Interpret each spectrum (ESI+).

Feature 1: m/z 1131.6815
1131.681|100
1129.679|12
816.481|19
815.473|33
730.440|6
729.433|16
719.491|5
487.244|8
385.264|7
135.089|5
No confident match or formula. RT = 7.9 min

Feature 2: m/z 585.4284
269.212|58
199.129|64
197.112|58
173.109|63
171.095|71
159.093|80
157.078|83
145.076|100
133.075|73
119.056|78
Low-mass fragments fit 145.076 C9H9N2+. RT = 8.3 min

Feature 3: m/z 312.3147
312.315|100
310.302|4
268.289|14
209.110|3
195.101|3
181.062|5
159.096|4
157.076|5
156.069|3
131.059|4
Not annotated. RT = 9.1 min

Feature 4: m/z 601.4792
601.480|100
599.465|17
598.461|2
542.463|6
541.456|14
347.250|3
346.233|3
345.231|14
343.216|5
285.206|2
Neutral losses: C2H4O2 to 541.456. Ranked ion formulas (unconfirmed): C33H65N2O7+ (score 0.11, explains 41%). RT = 10.5 min

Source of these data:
Organism: Sarcophyton glaucum
Instrument: maXis
Study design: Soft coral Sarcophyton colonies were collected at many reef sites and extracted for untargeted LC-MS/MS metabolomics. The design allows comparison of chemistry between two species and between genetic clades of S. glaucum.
Latitude and longitude as deposited: 7.54 N, 134.47 E
Material: soft coral tissue, dried
Extract: dichloromethane-methanol (1:1)
Method: C18 reverse phase, ESI positive, maXis
Genotype: clade F
Project: Sarcophyton coral samples from Palau
